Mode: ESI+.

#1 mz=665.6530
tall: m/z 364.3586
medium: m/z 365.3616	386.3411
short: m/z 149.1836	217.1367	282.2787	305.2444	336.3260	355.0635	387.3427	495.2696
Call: Ranked ion formulas (unconfirmed): C42H85N2O3+ 0.22. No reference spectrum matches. Elutes at 575 s.

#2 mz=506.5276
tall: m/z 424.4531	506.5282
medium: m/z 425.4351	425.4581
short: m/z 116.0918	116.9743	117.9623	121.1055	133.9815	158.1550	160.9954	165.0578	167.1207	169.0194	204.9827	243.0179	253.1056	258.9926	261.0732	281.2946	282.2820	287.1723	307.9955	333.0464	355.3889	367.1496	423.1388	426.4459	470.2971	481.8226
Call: Small ions: 158.1550 C9H20NO+. Ranked ion formulas (unconfirmed): C34H68NO+ 0.15. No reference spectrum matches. Elutes at 585 s.

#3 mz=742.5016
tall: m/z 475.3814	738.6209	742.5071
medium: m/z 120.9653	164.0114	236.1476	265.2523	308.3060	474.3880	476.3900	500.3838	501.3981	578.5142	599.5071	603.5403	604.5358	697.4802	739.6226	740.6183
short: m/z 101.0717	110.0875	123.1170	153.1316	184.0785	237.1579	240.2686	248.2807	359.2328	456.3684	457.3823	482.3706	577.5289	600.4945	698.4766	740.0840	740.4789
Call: Losses from the precursor: CH3NO to 697.4802. Small ions: 123.1170 C9H15+, 101.0717 C4H9N2O+. No confident formula. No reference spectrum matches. Elutes at 586 s.

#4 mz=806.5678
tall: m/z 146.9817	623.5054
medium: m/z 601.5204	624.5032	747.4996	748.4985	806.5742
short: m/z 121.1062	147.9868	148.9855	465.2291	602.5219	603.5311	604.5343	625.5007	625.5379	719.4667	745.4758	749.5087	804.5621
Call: Ion formula probably C44H82NNaO8P+. Likely class: Glycerophospholipids. Elutes at 587 s.
Peak formulas, by exact mass: 806.5742 C44H82NNaO8P+ precursor; 749.5087 C41H75NaO8P+; 719.4667 C39H69NaO8P+; 146.9817 C2H5NaO4P+

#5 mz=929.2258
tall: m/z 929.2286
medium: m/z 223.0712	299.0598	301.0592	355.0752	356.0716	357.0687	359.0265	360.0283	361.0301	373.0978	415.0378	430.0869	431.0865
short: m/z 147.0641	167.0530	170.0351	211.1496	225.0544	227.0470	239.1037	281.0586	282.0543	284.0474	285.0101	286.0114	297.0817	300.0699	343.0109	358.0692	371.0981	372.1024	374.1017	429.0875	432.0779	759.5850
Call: Likely siloxane background ion. Elutes at 596 s.

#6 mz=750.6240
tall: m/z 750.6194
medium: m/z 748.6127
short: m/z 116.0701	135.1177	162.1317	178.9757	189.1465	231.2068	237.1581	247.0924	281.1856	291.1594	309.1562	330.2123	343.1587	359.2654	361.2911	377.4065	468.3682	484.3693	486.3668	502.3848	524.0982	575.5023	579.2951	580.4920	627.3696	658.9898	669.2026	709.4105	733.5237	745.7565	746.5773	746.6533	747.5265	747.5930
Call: Ion formula probably C45H84NO7+. Elutes at 596 s.

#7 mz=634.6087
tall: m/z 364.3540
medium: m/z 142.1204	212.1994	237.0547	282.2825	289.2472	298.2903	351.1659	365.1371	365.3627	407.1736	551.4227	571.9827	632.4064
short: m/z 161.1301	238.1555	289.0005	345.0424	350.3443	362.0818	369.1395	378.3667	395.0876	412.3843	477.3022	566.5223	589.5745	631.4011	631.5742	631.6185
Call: Ranked ion formulas (unconfirmed): C41H80NO3+ 0.13. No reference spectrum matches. Elutes at 604 s.

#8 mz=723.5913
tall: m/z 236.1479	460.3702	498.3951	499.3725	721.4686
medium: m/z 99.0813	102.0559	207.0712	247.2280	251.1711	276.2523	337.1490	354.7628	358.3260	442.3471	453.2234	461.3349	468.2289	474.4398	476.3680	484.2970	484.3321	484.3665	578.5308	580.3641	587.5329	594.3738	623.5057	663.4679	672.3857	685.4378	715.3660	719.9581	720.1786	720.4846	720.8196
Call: Small ions: 102.0559 C4H8NO2+, 99.0813 C6H11O+. No confident formula. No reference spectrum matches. Elutes at 605 s.

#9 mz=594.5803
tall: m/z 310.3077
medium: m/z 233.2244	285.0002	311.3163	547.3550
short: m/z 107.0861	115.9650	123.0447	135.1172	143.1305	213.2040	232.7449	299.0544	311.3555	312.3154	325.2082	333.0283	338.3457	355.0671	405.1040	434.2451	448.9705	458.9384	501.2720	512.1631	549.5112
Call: Ion formula probably C38H76NO3+. Elutes at 611 s.
Peak formulas, by exact mass: 310.3077 C20H40NO+; 233.2244 C17H29+

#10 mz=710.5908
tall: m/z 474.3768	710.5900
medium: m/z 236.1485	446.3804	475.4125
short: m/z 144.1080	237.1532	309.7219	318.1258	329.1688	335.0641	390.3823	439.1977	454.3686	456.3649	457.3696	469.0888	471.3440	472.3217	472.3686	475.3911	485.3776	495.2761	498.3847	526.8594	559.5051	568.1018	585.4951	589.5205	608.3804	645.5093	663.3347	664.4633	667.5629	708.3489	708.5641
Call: Ion formula probably C42H80NO7+. Elutes at 631 s.

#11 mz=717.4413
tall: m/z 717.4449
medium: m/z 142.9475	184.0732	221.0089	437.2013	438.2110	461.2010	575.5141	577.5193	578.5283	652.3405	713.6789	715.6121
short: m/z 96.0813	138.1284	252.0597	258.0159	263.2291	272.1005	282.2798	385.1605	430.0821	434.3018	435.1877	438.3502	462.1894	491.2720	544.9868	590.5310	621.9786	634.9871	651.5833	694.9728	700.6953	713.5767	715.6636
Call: Small ions: 138.1284 C9H16N+, 96.0813 C6H10N+. No confident formula. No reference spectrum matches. Elutes at 632 s.

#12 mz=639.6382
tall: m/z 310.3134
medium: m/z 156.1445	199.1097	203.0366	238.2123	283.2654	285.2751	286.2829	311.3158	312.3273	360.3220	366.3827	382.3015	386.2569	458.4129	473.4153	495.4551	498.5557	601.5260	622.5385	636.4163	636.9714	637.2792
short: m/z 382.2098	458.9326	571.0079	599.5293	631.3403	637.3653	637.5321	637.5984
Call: Ion formula probably C40H83N2O3+. Elutes at 634 s.

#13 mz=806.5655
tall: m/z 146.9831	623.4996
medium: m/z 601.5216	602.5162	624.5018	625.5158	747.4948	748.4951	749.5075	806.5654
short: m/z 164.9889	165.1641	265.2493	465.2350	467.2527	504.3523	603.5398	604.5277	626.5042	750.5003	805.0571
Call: Ion formula probably C44H82NNaO8P+. Likely class: Glycerophospholipids. Elutes at 649 s.
Peak formulas, by exact mass: 806.5654 C44H82NNaO8P+ precursor; 749.5075 C41H75NaO8P+; 747.4948 C41H73NaO8P+; 465.2350 C23H39NaO6P+; 165.1641 C12H21+; 146.9831 C4H4O4P+

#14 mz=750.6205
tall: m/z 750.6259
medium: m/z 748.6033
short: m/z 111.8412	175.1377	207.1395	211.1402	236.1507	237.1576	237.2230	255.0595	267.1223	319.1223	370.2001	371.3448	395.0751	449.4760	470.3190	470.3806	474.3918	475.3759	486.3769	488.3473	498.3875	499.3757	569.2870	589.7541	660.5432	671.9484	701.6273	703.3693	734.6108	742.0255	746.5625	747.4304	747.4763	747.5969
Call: Ion formula probably C45H84NO7+. A better scan would help confirm this. Elutes at 661 s.

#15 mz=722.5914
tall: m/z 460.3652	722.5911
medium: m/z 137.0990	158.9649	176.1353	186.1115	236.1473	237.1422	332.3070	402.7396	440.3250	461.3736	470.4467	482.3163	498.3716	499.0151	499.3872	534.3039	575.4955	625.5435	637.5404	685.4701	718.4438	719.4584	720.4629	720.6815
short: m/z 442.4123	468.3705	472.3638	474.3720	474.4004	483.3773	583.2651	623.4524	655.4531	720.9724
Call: Ion formula probably C43H80NO7+. Elutes at 667 s.

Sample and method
Acquired on: maXis
Study design: Fungus garden extracts from Trachymyrmex septentrionalis ant colonies were profiled by LC-MS/MS to test an ion identity networking workflow. The design is observational across colonies, with methanol blanks and a standard mix.
Run details: run type: blank; method: reverse phase C18, ESI positive, maXis Q-TOF
Study: IIN - Fungus-growing T. septentrionalis Gardens Extracts LC-MS/MS
